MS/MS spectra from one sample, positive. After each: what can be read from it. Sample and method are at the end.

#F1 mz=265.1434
strong (>30%): 151.0753 [C9H11O2+] 130.0499
medium (5-30%): 84.0445 136.0756 77.0058 247.1323 [C15H19O3+ (H2O lost)] 91.0542 [C7H7+] 94.0321 129.0658 147.0764 69.0702 [C5H9+]
weak (<5%): 152.0787 229.1221
ID: [M+H]+ of C15H20O4; a weak lead is Gamma-CEHC, Cc1c(O)cc2c(c1C)OC(C)(CCC(=O)O)CC2 or something close to it. Retention time: 176 s.
Ranked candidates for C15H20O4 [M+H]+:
Gamma-CEHC, Cc1c(O)cc2c(c1C)OC(C)(CCC(=O)O)CC2, p=0.30
Cc1cc(O)c(C)c2c1OC(C)(CCC(=O)O)CC2, p=0.09
none of these, p=0.61

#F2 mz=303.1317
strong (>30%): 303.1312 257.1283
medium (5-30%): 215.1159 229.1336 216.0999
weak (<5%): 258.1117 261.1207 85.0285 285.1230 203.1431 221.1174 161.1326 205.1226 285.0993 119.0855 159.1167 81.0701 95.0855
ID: Composition C14H20N2NaO4+; not identified further. This ion alone may not settle the call. Retention time: 170 s.

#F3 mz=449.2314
strong (>30%): 85.0285 [C4H5O2+] 449.2315 [C20H37N2O7S+ (precursor)] 227.1279 [C12H19O4+]
medium (5-30%): 125.0961 [C8H13O+] 255.2106 [C19H27+] 60.0812 [C3H10N+] 204.1053 [C9H18NO2S+] 143.1066 [C8H15O2+] 144.1019 [C7H14NO2+] 130.0499 [C5H8NO3+] 221.1541 [C14H21O2+] 159.1168 [C12H15+] 130.0863 [C6H12NO2+] 147.1168 [C11H15+] 219.1382 [C14H19O2+] 187.0785 [C9H15O2S+]
weak (<5%): 237.1487 [C14H21O3+] 203.1430 [C14H19O+]
ID: Likely formula C20H36N2O7S ([M+H]+, ion C20H37N2O7S+). Retention time: 169 s.
Ranked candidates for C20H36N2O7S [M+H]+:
CCCCCC(CC(=O)OC(CC(=O)[O-])C[N+](C)(C)C)SCC(NC(C)=O)C(=O)O (in silico), p=0.11
none of these, p=0.89

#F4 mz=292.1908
strong (>30%): 257.1568 161.1325 [C12H17+] 179.1431 [C12H19O+] 95.0855 [C7H11+] 275.1676 99.0441 [C5H7O2+] 137.1325 [C10H17+] 81.0700 [C6H9+] 197.0807 273.1090
medium (5-30%): 119.0855 [C9H11+] 229.1249 292.1932 [C17H26NO3+ (precursor)] 133.1011 [C10H13+] 71.0495 [C4H7O+] 117.0546 [C5H9O3+] 69.0702 [C5H9+] 135.1168 [C10H15+]
ID: Ion formula probably C17H26NO3+. This ion alone may not settle the call. Retention time: 171 s.

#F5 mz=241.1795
strong (>30%): 223.1694 [C14H23O2+ (H2O lost)] 181.0859 205.1588 [C14H21O+ (2 H2O lost)]
medium (5-30%): 71.0494 [C4H7O+] 95.0856 [C7H11+] 137.0961 [C9H13O+] 107.0855 [C8H11+] 125.0961 [C8H13O+] 81.0700 [C6H9+] 109.1013 [C8H13+] 135.1168 [C10H15+] 93.0700 [C7H9+] 187.1481 [C14H19+ (3 H2O lost)] 133.1012 121.1012 [C9H13+] 99.0805 [C6H11O+] 163.1118 [C11H15O+ (C3H10O2 lost)] 145.1012 [C11H13+ (C3H12O3 lost)]
ID: Likely formula C14H24O3 ([M+H]+, ion C14H25O3+). Retention time: 168 s.

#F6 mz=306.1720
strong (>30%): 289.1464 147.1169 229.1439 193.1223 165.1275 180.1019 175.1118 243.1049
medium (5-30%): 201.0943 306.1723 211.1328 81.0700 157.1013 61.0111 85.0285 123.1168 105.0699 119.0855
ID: Candidate ion formulas, none certain: C14H28NO4S+, score 0.67. Under C14H28NO4S+: fragment formulas: 289.1464 C14H25O4S+, 243.1049 C12H19O3S+, 229.1439 C12H21O4+, 211.1328 C12H19O3+, 201.0943 C10H17O2S+, 193.1223 C12H17O2+, 175.1118 C12H15O+, 165.1275 C11H17O+, 157.1013 C12H13+, 147.1169 C11H15+, 123.1168 C9H15+, 119.0855 C9H11+, 105.0699 C8H9+, 85.0285 C4H5O2+, 81.0700 C6H9+, 61.0111 C2H5S+. Losses from the precursor: NH3 to 289.1464. Retention time: 174 s.

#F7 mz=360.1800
strong (>30%): 85.0285 [C4H5O2+] 153.1274 [C10H17O+] 217.1436 [C11H21O4+]
medium (5-30%): 135.1168 [C10H15+] 60.0812 [C3H10N+] 360.1847 [C20H26NO5+ (precursor)] 301.1638 342.1738 171.1380 [C10H19O2+] 93.0699 [C7H9+] 95.0856 [C7H11+] 81.0700 [C6H9+] 161.1326 [C12H17+] 255.1594 [C14H23O4+] 119.0855 [C9H11+] 69.0702 [C5H9+] 221.1538 [C14H21O2+] 107.0855 [C8H11+]
ID: Ion formula probably C20H26NO5+. This ion alone may not settle the call. Retention time: 174 s.

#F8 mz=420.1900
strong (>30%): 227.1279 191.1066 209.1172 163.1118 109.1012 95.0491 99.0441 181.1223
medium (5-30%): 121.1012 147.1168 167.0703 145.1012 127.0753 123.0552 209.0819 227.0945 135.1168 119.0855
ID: Fragments with one fitting formula: 147.1168 C11H15+, 145.1012 C11H13+, 135.1168 C10H15+, 121.1012 C9H13+, 119.0855 C9H11+, 109.1012 C8H13+. Retention time: 176 s.

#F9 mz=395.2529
strong (>30%): 100.0757 [C5H10NO+] 169.1336 [C9H17N2O+] 377.2437 [C21H33N2O4+ (H2O lost)] 395.2471
medium (5-30%): 156.0808 [C11H10N+] 202.0861 [C12H12NO2+]
weak (<5%): 114.0662 278.1746 [C16H24NO3+] 378.2473
ID: Ion formula probably C21H35N2O5+. This scan alone may not settle the call. Retention time: 169 s.

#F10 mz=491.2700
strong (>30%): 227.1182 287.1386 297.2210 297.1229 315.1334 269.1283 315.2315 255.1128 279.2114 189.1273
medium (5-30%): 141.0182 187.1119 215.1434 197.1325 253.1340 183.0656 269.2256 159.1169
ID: Fragments with one fitting formula: 159.1169 C12H15+. Retention time: 173 s.

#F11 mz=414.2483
strong (>30%): 414.2486 [C21H36NO7+ (precursor)] 85.0285 [C4H5O2+]
medium (5-30%): 60.0812 [C3H10N+] 147.1168 [C11H15+] 171.1168 [C13H15+] 133.1011 [C10H13+] 175.1118 [C12H15O+] 217.1225 [C14H17O2+] 193.1223 [C12H17O2+] 144.1019 [C7H14NO2+] 277.1429 157.1012 [C12H13+] 189.1273 [C13H17O+] 149.0962 [C10H13O+] 295.1531 [C16H23O5+]
weak (<5%): 91.0543 [C7H7+] 199.1116 [C14H15O+] 105.0699 [C8H9+]
ID: Tentatively the lipid CAR 14:3;O3 (C21H35NO7, [M+H]+). Retention time: 172 s.

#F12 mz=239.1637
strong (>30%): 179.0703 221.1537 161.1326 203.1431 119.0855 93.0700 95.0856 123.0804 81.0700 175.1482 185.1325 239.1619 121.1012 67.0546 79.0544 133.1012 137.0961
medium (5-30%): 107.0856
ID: Losses from the precursor: H2O to 221.1537, 2 H2O to 203.1431, 3 H2O to 185.1325, CH2O2 + H2O to 175.1482. Fragments with one fitting formula: 161.1326 C12H17+, 133.1012 C10H13+, 121.1012 C9H13+, 119.0855 C9H11+, 107.0856 C8H11+, 95.0856 C7H11+, 93.0700 C7H9+, 81.0700 C6H9+, 79.0544 C6H7+, 67.0546 C5H7+. Retention time: 175 s.

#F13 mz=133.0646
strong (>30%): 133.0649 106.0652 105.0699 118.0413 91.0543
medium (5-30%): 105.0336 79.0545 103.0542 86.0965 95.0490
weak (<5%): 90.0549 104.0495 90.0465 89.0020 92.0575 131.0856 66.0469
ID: Losses from the precursor: CO to 105.0699, C2H4 to 105.0336, CH2O to 103.0542, C2H2O to 91.0543. Fragments with one fitting formula: 105.0699 C8H9+, 103.0542 C8H7+, 91.0543 C7H7+, 86.0965 C5H12N+, 79.0545 C6H7+. Retention time: 171 s.

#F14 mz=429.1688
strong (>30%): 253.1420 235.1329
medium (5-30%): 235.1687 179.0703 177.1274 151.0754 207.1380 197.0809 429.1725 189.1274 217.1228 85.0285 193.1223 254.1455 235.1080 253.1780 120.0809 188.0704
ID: Fragments with one fitting formula: 120.0809 C8H10N+, 85.0285 C4H5O2+. Retention time: 168 s.

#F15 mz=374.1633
strong (>30%): 207.1380 [C13H19O2+] 235.1329 [C14H19O3+]
medium (5-30%): 147.1169 [C11H15+] 189.1274 [C13H17O+] 217.1225 [C14H17O2+] 374.1632 [C17H28NO6S+ (precursor)] 171.1169 [C13H15+] 161.1326 [C12H17+] 93.0699 [C7H9+] 253.1431 [C14H21O4+] 85.0285 [C4H5O2+] 105.0699 [C8H9+] 194.0811 [C10H12NO3+] 179.1430 [C12H19O+] 119.0855 [C9H11+] 81.0701 [C6H9+] 133.1011 [C10H13+] 107.0855 [C8H11+]
ID: Ion formula probably C17H28NO6S+. Retention time: 168 s.

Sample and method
Source: Homo sapiens
Instrument: Q Exactive
Study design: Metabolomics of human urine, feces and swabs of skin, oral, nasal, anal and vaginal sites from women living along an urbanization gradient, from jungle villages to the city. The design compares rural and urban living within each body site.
This injection: clinical group: healthy; extract: methanol; method: C18 positive ESI, Q Exactive; material: urine
Title: Amerindians UrbanizationGradient
